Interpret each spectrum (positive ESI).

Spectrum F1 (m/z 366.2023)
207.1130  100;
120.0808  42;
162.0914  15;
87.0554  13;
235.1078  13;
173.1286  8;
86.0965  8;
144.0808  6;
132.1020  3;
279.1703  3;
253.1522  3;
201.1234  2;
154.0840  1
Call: Likely formula C18H27N3O5 ([M+H]+, ion C18H28N3O5+). Class: Polypeptides. Estimated probability 1.00. Retention time: 2.4 min.
Structure candidates for C18H27N3O5 [M+H]+, most likely first: Ser-Phe-Leu, CC(C)CC(NC(=O)C(Cc1ccccc1)NC(=O)C(N)CO)C(=O)O (20%) | Ser-Phe-Ile, CCC(C)C(NC(=O)C(Cc1ccccc1)NC(=O)C(N)CO)C(=O)O (14%) | not listed (66%)

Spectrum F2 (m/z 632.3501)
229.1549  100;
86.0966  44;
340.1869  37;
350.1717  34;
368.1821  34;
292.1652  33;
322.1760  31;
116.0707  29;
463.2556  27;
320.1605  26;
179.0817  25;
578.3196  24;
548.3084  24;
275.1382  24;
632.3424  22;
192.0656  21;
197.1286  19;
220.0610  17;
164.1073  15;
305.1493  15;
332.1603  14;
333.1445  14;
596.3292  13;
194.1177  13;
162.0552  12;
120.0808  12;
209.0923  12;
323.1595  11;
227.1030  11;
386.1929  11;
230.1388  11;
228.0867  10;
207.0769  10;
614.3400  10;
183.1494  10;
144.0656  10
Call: Neutral losses: H2O to 614.3400, 2 H2O to 596.3292, 3 H2O to 578.3196. Low-mass fragments fit 164.1073 C10H14NO+, 116.0707 C5H10NO2+, 86.0966 C5H12N+. Commonly read as 86.0966 (leucine or isoleucine immonium), though other structures fit. Retention time: 2.4 min.

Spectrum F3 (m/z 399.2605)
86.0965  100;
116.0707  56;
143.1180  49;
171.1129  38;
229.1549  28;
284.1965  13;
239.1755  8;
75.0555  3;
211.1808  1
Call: Assigned ions: 116.0707 C5H10NO2+, 86.0965 C5H12N+. [M+H]+ of C19H34N4O5; a weak lead is Ile-Gly-Leu-Pro, CCC(C)C(N)C(=O)NCC(=O)NC(CC(C)C)C(=O)N1CCCC1C(=O)O or something close to it. Estimated probability 0.52. Retention time: 2.5 min.

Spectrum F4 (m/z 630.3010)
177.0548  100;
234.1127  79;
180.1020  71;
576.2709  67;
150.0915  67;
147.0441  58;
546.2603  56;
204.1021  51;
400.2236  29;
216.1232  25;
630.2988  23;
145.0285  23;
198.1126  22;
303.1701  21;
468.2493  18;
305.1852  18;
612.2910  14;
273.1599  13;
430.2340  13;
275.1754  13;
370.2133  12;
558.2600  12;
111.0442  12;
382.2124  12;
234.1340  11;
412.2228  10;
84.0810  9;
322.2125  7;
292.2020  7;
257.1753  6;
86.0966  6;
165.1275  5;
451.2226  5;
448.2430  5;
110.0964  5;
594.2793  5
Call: Neutral losses: H2O to 612.2910, 3 H2O to 576.2709, C6H10O5 to 468.2493. Main product ions: 576.2709 C32H38N3O7+, 234.1127 C13H16NO3+, 180.1020 C10H14NO2+, 177.0548 C10H9O3+. Likely formula C32H43N3O10 ([M+H]+, ion C32H44N3O10+). Estimated probability 0.86. Retention time: 2.5 min.

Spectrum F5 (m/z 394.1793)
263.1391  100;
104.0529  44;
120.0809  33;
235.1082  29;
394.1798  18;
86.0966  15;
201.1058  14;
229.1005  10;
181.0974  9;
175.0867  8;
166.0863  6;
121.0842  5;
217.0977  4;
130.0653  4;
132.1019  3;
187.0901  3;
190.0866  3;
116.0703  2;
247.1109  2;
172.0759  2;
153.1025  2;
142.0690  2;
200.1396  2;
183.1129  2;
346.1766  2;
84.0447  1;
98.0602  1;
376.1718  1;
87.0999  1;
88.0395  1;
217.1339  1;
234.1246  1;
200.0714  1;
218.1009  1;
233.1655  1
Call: Likely Met-Pro-Phe, CSCCC(N)C(=O)N1CCCC1C(=O)NC(Cc1ccccc1)C(=O)O or a close isomer (C19H27N3O4S, [M+H]+). Class: Carboxylic acids and derivatives. Estimated probability 0.74. Retention time: 2.4 min.
Structure candidates for C19H27N3O4S [M+H]+, most likely first: Met-Pro-Phe, CSCCC(N)C(=O)N1CCCC1C(=O)NC(Cc1ccccc1)C(=O)O (74%) | not listed (26%)

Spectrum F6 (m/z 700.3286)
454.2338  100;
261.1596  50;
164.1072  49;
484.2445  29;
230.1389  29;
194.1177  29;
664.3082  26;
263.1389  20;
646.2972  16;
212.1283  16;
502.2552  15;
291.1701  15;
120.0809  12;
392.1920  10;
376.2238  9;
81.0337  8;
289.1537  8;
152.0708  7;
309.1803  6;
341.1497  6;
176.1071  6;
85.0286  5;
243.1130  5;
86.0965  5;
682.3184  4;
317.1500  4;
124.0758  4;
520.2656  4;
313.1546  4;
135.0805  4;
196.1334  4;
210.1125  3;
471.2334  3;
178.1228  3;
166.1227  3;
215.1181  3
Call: Neutral losses: 2 H2O to 664.3082, 3 H2O to 646.2972. Low-mass fragments fit 164.1072 C10H14NO+, 120.0809 C8H10N+, 81.0337 C5H5O+. Retention time: 2.4 min.

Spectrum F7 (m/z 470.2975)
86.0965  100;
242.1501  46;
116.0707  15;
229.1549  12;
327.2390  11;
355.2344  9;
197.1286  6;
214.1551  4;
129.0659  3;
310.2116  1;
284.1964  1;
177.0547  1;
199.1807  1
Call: Assigned ions: 242.1501 C11H20N3O3+, 116.0707 C5H10NO2+, 86.0965 C5H12N+. Likely formula C22H39N5O6 ([M+H]+, ion C22H40N5O6+). Estimated probability 0.78. Retention time: 2.5 min.

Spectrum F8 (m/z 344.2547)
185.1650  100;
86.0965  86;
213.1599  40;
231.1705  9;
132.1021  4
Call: [M+H]+ of C17H33N3O4; a weak lead is Val-Leu-Ile, CCC(C)C(NC(=O)C(CC(C)C)NC(=O)C(N)C(C)C)C(=O)O or something close to it. Estimated probability 0.51. Retention time: 2.5 min.

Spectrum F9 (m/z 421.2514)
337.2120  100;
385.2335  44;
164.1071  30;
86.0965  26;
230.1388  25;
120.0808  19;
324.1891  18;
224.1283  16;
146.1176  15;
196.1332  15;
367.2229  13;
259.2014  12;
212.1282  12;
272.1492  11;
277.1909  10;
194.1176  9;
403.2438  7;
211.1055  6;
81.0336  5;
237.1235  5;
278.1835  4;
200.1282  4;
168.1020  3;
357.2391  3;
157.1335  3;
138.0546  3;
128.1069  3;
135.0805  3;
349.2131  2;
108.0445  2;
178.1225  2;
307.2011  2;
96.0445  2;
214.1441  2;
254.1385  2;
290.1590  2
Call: Low-mass fragments fit 164.1071 C10H14NO+, 120.0808 C8H10N+, 86.0965 C5H12N+. Commonly read as 120.0808 (phenylalanine immonium), 86.0965 (leucine or isoleucine immonium), though other structures fit. Retention time: 2.5 min.

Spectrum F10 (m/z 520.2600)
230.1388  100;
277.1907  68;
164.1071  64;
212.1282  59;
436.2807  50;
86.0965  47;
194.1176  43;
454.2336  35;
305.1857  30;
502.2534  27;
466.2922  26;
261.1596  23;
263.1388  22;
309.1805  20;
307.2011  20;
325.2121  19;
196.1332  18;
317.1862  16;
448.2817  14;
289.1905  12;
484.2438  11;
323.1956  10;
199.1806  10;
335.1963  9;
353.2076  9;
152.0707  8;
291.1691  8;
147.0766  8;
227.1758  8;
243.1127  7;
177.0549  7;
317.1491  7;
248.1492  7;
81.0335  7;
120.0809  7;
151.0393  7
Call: Low-mass fragments fit 164.1071 C10H14NO+, 152.0707 C8H10NO2+, 86.0965 C5H12N+. Commonly read as 86.0965 (leucine or isoleucine immonium), though other structures fit. Candidate ion formulas, none certain: C25H38N5O5S+ (score 0.08, explains 91%). Retention time: 2.5 min.

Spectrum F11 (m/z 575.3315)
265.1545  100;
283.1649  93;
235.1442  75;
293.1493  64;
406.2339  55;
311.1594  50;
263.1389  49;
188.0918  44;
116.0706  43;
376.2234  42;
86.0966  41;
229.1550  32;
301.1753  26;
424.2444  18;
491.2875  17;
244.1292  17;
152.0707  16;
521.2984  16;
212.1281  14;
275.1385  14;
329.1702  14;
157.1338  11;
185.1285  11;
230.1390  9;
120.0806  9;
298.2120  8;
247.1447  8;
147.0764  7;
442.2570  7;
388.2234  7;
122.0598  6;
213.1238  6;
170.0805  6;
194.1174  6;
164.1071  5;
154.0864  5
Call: Neutral losses: 3 H2O to 521.2984. Low-mass fragments fit 152.0707 C8H10NO2+, 116.0706 C5H10NO2+, 86.0966 C5H12N+. Commonly read as 86.0966 (leucine or isoleucine immonium), though other structures fit. Candidate ion formulas, none certain: C31H47N2O8+ (score 0.15, explains 97%). Retention time: 2.3 min.

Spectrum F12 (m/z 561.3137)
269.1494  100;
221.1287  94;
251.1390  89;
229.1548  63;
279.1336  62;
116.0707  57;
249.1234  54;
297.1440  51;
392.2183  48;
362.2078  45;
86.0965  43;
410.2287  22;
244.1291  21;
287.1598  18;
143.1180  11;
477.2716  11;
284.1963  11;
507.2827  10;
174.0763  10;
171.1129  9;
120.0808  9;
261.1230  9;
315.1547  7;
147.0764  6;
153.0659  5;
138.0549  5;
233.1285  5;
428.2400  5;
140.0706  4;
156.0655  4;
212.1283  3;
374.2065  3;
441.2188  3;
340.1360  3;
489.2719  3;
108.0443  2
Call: Low-mass fragments fit 120.0808 C8H10N+, 116.0707 C5H10NO2+, 86.0965 C5H12N+. Commonly read as 86.0965 (leucine or isoleucine immonium), though other structures fit. Candidate ion formulas, none certain: C25H45N4O10+ (score 0.11, explains 100%). Retention time: 2.5 min.

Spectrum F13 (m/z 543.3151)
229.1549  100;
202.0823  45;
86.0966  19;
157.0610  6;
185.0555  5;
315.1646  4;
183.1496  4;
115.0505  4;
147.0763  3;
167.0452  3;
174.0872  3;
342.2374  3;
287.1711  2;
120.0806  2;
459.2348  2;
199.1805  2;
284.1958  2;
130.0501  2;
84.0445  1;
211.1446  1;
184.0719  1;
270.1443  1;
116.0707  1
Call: Likely formula C24H42N6O8 ([M+H]+, ion C24H43N6O8+). Estimated probability 0.78. Retention time: 2.3 min.

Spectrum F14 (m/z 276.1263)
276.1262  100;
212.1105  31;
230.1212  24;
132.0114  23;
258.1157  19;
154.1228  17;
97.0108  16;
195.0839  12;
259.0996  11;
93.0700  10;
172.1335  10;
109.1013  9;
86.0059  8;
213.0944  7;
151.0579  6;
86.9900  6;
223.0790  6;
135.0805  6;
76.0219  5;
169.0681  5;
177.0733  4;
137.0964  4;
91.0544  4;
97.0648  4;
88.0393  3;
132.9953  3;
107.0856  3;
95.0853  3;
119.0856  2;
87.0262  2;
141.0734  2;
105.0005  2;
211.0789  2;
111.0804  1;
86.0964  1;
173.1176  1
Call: Neutral losses: NH3 to 259.0996, H2O to 258.1157, CH2O2 to 230.1212, CH2O2 + H2O to 212.1105. Fragments: 258.1157 C12H20NO3S+, 230.1212 C11H20NO2S+, 212.1105 C11H18NOS+, 132.0114 C4H6NO2S+. Tentatively 2-(7-carboxyheptyl)-1,3-thiazolidine-4-carboxylic acid, O=C(O)CCCCCCCC1NC(C(=O)O)CS1 (C12H21NO4S, [M+H]+). Class: Carboxylic acids and derivatives. Estimated probability 0.68. Retention time: 2.4 min.
Structure candidates for C12H21NO4S [M+H]+, most likely first: 2-(7-carboxyheptyl)-1,3-thiazolidine-4-carboxylic acid, O=C(O)CCCCCCCC1NC(C(=O)O)CS1 (68%) | not listed (32%)

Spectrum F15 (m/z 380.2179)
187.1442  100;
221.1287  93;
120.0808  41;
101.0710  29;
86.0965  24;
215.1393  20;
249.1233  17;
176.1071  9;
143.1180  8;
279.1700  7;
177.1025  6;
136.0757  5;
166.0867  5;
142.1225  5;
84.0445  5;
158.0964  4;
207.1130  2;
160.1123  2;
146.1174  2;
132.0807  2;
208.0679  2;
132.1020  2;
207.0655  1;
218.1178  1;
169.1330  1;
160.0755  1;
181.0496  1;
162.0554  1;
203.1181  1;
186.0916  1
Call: Likely formula C19H29N3O5 ([M+H]+, ion C19H30N3O5+). Class: Polypeptides. Estimated probability 0.99. Retention time: 2.5 min.
Structure candidates for C19H29N3O5 [M+H]+, most likely first: Thr-Phe-Ile, CCC(C)C(NC(=O)C(Cc1ccccc1)NC(=O)C(N)C(C)O)C(=O)O (16%) | Thr-Phe-Leu, CC(C)CC(NC(=O)C(Cc1ccccc1)NC(=O)C(N)C(C)O)C(=O)O (5%) | not listed (79%)

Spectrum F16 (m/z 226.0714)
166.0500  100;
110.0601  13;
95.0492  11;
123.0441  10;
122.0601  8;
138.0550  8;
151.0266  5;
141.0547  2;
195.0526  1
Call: Neutral losses: C2H4O2 to 166.0500. Assigned ions: 166.0500 C8H8NO3+, 138.0550 C7H8NO2+, 123.0441 C7H7O2+, 122.0601 C7H8NO+, 110.0601 C6H8NO+, 95.0492 C6H7O+. Tentatively HDMBOA, COc1ccc2c(c1)OC(O)C(=O)N2OC (C10H11NO5, [M+H]+). Estimated probability 0.66. Retention time: 2.4 min.
Structure candidates for C10H11NO5 [M+H]+, most likely first: HDMBOA, COc1ccc2c(c1)OC(O)C(=O)N2OC (66%) | 4-hydroxy-2,7-dimethoxy-1,4-benzoxazin-3-one, COc1ccc2c(c1)OC(OC)C(=O)N2O (4%) | COC(=O)C(=O)Nc1cc(OC)ccc1O (in silico) (3%) | not listed (27%)

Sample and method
Sample origin: Zea mays, Bacillus subtilis
Acquired on: Q-Exactive
Preparation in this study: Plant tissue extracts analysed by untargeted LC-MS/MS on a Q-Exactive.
Sample: material: seed; time: time point T4
Data set: Corn Time Laps II
Keywords: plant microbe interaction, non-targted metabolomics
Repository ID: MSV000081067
